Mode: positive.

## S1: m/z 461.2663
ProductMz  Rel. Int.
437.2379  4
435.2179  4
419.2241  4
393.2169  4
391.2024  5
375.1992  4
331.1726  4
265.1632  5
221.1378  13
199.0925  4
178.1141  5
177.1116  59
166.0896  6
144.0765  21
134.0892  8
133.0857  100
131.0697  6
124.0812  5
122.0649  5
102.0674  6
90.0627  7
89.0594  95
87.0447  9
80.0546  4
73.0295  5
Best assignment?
Candidate ion formulas, none certain: C23H42O7P+ (score 0.59, explains 57%). The first would be C23H41O7P as [M+H]+. Under C23H42O7P+: fragments: 391.2024 C22H32O4P+, 177.1116 C8H17O4+, 133.0857 C6H13O3+, 131.0697 C6H11O3+, 89.0594 C4H9O2+, 87.0447 C4H7O2+. Retention time: 4.0 min.

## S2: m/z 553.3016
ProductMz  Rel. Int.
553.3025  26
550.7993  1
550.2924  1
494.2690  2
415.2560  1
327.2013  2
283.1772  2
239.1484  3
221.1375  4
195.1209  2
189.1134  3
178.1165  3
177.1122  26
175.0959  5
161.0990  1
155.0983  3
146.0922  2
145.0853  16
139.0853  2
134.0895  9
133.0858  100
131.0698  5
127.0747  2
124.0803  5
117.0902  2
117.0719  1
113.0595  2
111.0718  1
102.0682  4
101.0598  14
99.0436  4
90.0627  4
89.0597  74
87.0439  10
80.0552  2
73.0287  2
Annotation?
By mass alone: 145.0853 C7H13O3+, 133.0858 C6H13O3+, 131.0698 C6H11O3+, 101.0598 C5H9O2+, 89.0597 C4H9O2+, 87.0439 C4H7O2+. Retention time: 4.0 min.

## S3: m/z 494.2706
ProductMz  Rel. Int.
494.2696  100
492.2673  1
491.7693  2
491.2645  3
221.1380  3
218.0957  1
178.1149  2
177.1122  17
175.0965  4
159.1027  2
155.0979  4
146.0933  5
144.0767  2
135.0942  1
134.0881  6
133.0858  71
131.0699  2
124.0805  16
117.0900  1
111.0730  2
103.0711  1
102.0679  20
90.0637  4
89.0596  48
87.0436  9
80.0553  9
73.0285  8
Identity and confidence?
By mass alone: 133.0858 C6H13O3+, 89.0596 C4H9O2+, 87.0436 C4H7O2+, 73.0285 C3H5O2+. Candidate ion formulas, none certain: C21H40N3O10+ (score 0.14, explains 66%). Retention time: 4.0 min.

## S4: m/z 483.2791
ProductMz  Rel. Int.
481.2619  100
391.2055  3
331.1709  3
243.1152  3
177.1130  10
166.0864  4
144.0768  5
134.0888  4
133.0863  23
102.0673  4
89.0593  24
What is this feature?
By mass alone: 144.0768 C5H10N3O2+, 133.0863 C6H13O3+, 89.0593 C4H9O2+. Retention time: 4.0 min.

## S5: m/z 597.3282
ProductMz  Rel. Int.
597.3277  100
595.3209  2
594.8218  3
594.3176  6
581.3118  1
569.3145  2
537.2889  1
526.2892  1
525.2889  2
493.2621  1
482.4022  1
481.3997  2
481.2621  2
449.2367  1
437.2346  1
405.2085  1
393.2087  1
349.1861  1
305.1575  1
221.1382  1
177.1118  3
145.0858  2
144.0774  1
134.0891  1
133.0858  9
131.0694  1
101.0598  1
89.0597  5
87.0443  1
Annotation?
By mass alone: 145.0858 C7H13O3+, 133.0858 C6H13O3+, 101.0598 C5H9O2+, 89.0597 C4H9O2+, 87.0443 C4H7O2+. Retention time: 4.1 min.

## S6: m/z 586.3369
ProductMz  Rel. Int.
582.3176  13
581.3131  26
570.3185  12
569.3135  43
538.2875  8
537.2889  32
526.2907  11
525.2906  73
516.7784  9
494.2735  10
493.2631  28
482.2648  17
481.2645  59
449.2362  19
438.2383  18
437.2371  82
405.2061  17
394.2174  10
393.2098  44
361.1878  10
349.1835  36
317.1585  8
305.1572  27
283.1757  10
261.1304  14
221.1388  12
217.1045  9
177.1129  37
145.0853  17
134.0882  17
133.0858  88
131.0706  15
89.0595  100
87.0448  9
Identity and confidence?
By mass alone: 133.0858 C6H13O3+, 131.0706 C6H11O3+, 89.0595 C4H9O2+. Retention time: 4.1 min.

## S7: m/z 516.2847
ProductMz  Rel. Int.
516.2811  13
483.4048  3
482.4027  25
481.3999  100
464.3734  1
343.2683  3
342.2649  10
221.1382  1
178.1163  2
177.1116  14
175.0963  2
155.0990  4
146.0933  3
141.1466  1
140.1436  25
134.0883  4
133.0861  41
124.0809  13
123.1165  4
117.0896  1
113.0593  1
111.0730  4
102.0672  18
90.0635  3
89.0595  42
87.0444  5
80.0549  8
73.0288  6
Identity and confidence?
Tentative composition C22H46NO10S+. A better scan would help confirm this. Retention time: 4.1 min.

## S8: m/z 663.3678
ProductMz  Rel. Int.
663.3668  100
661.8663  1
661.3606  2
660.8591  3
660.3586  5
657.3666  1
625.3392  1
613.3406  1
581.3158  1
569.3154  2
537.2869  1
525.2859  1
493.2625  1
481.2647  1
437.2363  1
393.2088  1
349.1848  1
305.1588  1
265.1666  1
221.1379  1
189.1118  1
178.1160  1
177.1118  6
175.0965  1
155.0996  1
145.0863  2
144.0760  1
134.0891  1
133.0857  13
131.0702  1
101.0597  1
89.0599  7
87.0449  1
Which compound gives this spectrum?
By mass alone: 145.0863 C7H13O3+, 133.0857 C6H13O3+, 131.0702 C6H11O3+, 101.0597 C5H9O2+, 89.0599 C4H9O2+. Retention time: 4.2 min.

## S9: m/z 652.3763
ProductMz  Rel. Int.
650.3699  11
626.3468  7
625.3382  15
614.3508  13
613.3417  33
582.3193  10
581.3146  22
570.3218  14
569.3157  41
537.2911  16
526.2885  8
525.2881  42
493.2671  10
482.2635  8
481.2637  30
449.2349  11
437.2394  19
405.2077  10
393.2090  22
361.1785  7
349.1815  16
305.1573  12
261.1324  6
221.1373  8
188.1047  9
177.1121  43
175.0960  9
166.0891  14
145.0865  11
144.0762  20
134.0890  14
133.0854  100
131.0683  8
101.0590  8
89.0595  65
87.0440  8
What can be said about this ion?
By mass alone: 144.0762 C5H10N3O2+, 133.0854 C6H13O3+, 89.0595 C4H9O2+, 87.0440 C4H7O2+. Retention time: 4.2 min.

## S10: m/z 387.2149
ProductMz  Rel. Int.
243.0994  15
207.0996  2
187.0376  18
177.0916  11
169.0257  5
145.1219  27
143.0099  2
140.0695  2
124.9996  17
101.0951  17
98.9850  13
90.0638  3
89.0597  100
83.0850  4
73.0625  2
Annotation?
Likely bis[2-(2-butoxyethoxy)ethyl] hydrogen phosphate, CCCCOCCOCCOP(=O)(O)OCCOCCOCCCC (C16H35O8P, [M+H]+). Class: Organic phosphoric acids and derivatives. Retention time: 4.5 min.
Chance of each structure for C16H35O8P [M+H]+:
  bis[2-(2-butoxyethoxy)ethyl] hydrogen phosphate, CCCCOCCOCCOP(=O)(O)OCCOCCOCCCC, p=0.70
  other, p=0.30
Peaks:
  m/z 83.0850 C6H11+
  m/z 89.0597 C4H9O2+
  m/z 98.9850 H4O4P+
  m/z 101.0951 C6H13O+ from *CCOCCCC
  m/z 124.9996 C2H6O4P+
  m/z 145.1219 C8H17O2+ from *CCOCCOCCCC
  m/z 169.0257 C4H10O5P+
  m/z 177.0916 C11H13O2+
  m/z 243.0994 C8H20O6P+ from *OP(=O)(O)OCCOCCOCCCC

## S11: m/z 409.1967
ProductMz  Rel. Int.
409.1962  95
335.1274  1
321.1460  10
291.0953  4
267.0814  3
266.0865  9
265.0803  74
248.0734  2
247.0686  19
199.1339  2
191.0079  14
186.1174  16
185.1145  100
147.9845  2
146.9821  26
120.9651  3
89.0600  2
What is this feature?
[M+Na]+ of C16H35O8P; best candidate, uncertain: bis[2-(2-butoxyethoxy)ethyl] hydrogen phosphate, CCCCOCCOCCOP(=O)(O)OCCOCCOCCCC. Class: Organic phosphoric acids and derivatives. Retention time: 4.5 min.
Chance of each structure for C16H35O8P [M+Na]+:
  bis[2-(2-butoxyethoxy)ethyl] hydrogen phosphate, CCCCOCCOCCOP(=O)(O)OCCOCCOCCCC, p=0.69
  other, p=0.31
Peaks:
  m/z 146.9821 C2H5NaO4P+
  m/z 185.1145 C8H18NaO3+
  m/z 191.0079 C4H9NaO5P+
  m/z 265.0803 C8H19NaO6P+
  m/z 291.0953 C10H21NaO6P+
  m/z 321.1460 C14H26O6P+
  m/z 409.1962 C16H35NaO8P+ (precursor)

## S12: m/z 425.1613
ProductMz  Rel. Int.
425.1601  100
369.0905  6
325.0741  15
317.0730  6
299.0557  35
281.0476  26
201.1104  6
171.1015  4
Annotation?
By mass alone: 171.1015 C9H15O3+. Candidate ion formulas, none certain: C25H21N4O3+ (score 0.42, explains 80%). Retention time: 4.5 min.

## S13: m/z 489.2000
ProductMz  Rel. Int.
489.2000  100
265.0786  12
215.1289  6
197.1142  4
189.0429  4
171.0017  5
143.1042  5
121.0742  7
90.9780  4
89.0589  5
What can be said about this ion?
Tentative composition C26H30N2NaO6+. A better scan would help confirm this. Retention time: 4.9 min.
Peaks:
  m/z 90.9780 C3NaO2+
  m/z 121.0742 C5H10N2Na+
  m/z 171.0017 C3H4N2NaO5+
  m/z 189.0429 C11H6N2Na+
  m/z 197.1142 C9H18NaO3+
  m/z 265.0786 C10H14N2NaO5+
  m/z 489.2000 C26H30N2NaO6+ (precursor)

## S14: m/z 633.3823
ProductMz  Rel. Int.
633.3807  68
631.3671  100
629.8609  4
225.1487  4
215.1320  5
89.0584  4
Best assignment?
Tentative composition C40H49N4O3+. A better scan would help confirm this. Retention time: 5.4 min.

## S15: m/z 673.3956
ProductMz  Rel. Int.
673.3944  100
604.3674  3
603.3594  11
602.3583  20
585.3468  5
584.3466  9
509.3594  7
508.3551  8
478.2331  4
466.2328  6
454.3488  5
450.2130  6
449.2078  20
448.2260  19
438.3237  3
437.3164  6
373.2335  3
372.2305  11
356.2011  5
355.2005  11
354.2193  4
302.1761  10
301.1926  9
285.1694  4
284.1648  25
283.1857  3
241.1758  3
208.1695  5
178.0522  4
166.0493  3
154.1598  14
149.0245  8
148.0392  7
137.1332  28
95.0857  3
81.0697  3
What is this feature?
Tentative composition C39H53N4O6+. Retention time: 5.6 min.
Peaks:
  m/z 81.0697 C6H9+
  m/z 95.0857 C7H11+
  m/z 137.1332 C10H17+
  m/z 148.0392 C8H6NO2+
  m/z 154.1598 C10H20N+
  m/z 166.0493 C8H8NO3+
  m/z 208.1695 C13H22NO+
  m/z 283.1857 C11H27N2O6+
  m/z 284.1648 C18H22NO2+
  m/z 354.2193 C23H30O3+•
  m/z 355.2005 C21H27N2O3+
  m/z 437.3164 C28H41N2O2+
  m/z 438.3237 C28H42N2O2+•
  m/z 449.2078 C26H29N2O5+
  m/z 466.2328 C26H32N3O5+
  m/z 478.2331 C27H32N3O5+
  m/z 584.3466 C36H46N3O4+
  m/z 602.3583 C36H48N3O5+
  m/z 673.3944 C39H53N4O6+ (precursor)

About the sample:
Source given for the study: Marine Sediment
Mass spectrometer: impact
Study design: Marine reef sediment samples were extracted with methanol and profiled by untargeted LC-MS/MS for a molecular networking survey. No experimental treatment groups are defined; samples are environmental sediments with solvent blanks and standard mixes.
Method: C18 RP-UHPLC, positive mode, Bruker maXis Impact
Material: marine reef sediment
Extract: 50% methanol
Project: SEED Sediment Samples Dec 2018
